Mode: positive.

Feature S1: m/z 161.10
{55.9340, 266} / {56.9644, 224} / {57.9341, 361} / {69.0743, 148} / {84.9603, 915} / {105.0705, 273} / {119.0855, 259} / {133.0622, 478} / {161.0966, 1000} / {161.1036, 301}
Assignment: Likely inorganic or metal-containing ion. A better scan would help confirm this. (p = 0.78). It comes off at 387 s.

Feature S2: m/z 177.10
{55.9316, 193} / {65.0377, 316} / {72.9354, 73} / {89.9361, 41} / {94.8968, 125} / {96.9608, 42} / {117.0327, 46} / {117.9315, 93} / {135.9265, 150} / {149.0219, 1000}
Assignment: Likely inorganic or metal-containing ion. A better scan would help confirm this. (p = 0.78). It comes off at 387 s.

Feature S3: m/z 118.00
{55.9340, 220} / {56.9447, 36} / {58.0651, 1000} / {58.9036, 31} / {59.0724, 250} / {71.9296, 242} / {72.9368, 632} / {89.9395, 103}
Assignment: Likely inorganic or metal-containing ion. (p = 0.80). It comes off at 387 s.

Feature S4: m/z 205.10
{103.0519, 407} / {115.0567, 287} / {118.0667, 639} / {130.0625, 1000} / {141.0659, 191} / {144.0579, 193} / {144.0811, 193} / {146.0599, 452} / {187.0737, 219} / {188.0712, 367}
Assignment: Unassigned. It comes off at 388 s.

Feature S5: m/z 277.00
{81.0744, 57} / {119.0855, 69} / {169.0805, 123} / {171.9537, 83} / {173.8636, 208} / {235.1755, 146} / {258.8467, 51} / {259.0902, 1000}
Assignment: Likely inorganic or metal-containing ion. A better scan would help confirm this. (p = 0.78). It comes off at 388 s.

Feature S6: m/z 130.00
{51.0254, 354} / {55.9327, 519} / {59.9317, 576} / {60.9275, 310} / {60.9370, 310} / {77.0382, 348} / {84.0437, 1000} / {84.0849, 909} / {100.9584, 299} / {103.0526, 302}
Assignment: Likely inorganic or metal-containing ion. A better scan would help confirm this. (p = 0.78). It comes off at 388 s.

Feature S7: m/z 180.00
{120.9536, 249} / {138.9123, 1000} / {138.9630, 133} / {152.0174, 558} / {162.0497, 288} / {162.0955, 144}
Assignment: Likely inorganic or metal-containing ion. A better scan would help confirm this. (p = 0.78). It comes off at 388 s.

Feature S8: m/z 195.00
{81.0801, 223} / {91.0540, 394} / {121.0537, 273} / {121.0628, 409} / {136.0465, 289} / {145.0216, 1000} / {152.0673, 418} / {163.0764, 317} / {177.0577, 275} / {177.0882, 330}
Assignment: No annotation. It comes off at 388 s.

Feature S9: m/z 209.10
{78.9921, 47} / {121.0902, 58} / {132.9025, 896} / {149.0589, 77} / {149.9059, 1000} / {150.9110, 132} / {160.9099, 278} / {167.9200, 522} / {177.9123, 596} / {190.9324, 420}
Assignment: Likely inorganic or metal-containing ion. (p = 0.80). It comes off at 388 s.

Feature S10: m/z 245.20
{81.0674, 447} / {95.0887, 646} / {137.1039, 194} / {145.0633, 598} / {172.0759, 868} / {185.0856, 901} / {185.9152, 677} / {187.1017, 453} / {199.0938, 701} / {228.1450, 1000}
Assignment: Likely inorganic or metal-containing ion. A better scan would help confirm this. (p = 0.78). It comes off at 388 s.

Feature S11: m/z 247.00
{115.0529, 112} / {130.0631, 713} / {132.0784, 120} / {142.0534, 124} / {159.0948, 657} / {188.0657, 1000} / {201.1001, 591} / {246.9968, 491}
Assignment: Likely inorganic or metal-containing ion. A better scan would help confirm this. (p = 0.78). It comes off at 388 s.

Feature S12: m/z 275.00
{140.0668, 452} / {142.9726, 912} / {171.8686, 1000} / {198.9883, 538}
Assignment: Likely inorganic or metal-containing ion. A better scan would help confirm this. (p = 0.78). It comes off at 388 s.

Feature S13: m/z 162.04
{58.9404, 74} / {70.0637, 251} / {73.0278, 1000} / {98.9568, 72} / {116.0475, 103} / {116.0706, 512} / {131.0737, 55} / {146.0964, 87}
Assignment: Not annotated. It comes off at 389 s.

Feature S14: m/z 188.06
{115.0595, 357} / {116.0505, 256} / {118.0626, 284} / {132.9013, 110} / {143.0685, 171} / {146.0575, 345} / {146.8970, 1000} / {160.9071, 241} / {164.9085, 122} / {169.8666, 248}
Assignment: Likely inorganic or metal-containing ion. A better scan would help confirm this. (p = 0.78). It comes off at 389 s.

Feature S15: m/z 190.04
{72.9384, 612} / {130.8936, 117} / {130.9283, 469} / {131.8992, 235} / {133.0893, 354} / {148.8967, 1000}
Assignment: Likely inorganic or metal-containing ion. (p = 0.80). It comes off at 389 s.

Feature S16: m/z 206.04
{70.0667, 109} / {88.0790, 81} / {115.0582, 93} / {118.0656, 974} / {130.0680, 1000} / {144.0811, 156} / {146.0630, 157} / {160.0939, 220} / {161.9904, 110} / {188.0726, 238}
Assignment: By mass alone: 118.0656 C8H8N+. It comes off at 389 s.

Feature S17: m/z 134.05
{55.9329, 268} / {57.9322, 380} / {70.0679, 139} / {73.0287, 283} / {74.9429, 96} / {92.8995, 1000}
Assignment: Likely inorganic or metal-containing ion. A better scan would help confirm this. (p = 0.78). It comes off at 389 s.

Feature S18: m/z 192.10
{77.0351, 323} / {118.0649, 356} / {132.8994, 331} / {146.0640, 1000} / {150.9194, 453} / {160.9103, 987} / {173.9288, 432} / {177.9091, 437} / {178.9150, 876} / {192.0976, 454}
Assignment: Likely inorganic or metal-containing ion. A better scan would help confirm this. (p = 0.78). It comes off at 389 s.

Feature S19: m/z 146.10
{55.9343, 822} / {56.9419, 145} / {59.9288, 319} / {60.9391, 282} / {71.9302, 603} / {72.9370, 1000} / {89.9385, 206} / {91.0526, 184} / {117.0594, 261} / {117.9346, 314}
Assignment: Likely inorganic or metal-containing ion. (p = 0.80). It comes off at 390 s.

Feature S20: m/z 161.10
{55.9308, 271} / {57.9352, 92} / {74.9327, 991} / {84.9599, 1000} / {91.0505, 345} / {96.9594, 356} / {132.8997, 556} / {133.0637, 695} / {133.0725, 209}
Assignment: Likely inorganic or metal-containing ion. A better scan would help confirm this. (p = 0.78). It comes off at 390 s.

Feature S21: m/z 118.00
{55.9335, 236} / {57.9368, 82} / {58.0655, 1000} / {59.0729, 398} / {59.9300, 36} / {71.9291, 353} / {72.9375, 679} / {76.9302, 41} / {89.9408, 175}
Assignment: Likely inorganic or metal-containing ion. (p = 0.80). It comes off at 390 s.

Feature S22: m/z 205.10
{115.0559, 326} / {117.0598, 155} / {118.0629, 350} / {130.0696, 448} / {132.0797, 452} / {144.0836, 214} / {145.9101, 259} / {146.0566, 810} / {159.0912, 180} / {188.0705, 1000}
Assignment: Unknown. It comes off at 390 s.

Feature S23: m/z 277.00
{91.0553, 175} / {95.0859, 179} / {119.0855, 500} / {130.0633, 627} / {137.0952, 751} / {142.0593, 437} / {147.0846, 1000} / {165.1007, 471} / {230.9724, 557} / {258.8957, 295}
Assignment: Likely inorganic or metal-containing ion. A better scan would help confirm this. (p = 0.78). It comes off at 390 s.

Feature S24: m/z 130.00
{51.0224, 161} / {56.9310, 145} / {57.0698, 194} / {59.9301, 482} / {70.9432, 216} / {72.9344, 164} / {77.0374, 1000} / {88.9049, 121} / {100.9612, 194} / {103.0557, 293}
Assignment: Likely inorganic or metal-containing ion. A better scan would help confirm this. (p = 0.78). It comes off at 390 s.

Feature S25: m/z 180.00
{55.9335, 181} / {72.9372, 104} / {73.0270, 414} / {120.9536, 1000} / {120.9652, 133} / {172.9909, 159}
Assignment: Likely inorganic or metal-containing ion. A better scan would help confirm this. (p = 0.78). It comes off at 390 s.

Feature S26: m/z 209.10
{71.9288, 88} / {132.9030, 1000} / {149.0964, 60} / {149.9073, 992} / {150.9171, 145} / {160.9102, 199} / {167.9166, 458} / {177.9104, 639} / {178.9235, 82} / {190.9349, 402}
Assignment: Likely inorganic or metal-containing ion. (p = 0.80). It comes off at 391 s.

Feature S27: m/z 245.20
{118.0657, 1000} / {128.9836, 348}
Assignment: Likely inorganic or metal-containing ion. A better scan would help confirm this. (p = 0.78). It comes off at 391 s.

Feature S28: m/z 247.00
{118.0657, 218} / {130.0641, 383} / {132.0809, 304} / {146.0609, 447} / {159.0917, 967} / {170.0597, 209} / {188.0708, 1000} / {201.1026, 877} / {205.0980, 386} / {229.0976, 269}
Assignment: Likely inorganic or metal-containing ion. A better scan would help confirm this. (p = 0.78). It comes off at 391 s.

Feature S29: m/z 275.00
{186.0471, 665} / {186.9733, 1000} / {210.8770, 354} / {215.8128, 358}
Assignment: Likely inorganic or metal-containing ion. A better scan would help confirm this. (p = 0.78). It comes off at 391 s.

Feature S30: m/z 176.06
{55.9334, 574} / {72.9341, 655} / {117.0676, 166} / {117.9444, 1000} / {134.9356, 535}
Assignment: Likely inorganic or metal-containing ion. A better scan would help confirm this. (p = 0.78). It comes off at 391 s.

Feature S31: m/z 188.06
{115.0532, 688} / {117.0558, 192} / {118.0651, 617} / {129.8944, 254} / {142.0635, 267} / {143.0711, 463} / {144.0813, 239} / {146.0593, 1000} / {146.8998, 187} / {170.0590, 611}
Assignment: Likely inorganic or metal-containing ion. A better scan would help confirm this. (p = 0.78). It comes off at 392 s.

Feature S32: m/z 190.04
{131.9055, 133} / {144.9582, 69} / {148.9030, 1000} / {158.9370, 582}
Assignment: Likely inorganic or metal-containing ion. A better scan would help confirm this. (p = 0.78). It comes off at 392 s.

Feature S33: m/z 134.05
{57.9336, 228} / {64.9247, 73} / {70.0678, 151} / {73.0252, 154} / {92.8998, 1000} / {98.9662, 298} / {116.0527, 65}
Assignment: Likely inorganic or metal-containing ion. (p = 0.80). It comes off at 392 s.

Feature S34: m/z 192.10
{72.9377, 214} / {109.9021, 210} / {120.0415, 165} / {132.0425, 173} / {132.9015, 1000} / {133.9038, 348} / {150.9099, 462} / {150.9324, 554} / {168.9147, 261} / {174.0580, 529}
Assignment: Likely inorganic or metal-containing ion. A better scan would help confirm this. (p = 0.78) The spectrum may be mixed. It comes off at 392 s.

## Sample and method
Species: Mus musculus
Instrument: ABI Sciex 5600 TripleTOF
Material: serum
Treatment: none (chow diet)
Genotype: Ahr knockout (Ahr-/-)
Sample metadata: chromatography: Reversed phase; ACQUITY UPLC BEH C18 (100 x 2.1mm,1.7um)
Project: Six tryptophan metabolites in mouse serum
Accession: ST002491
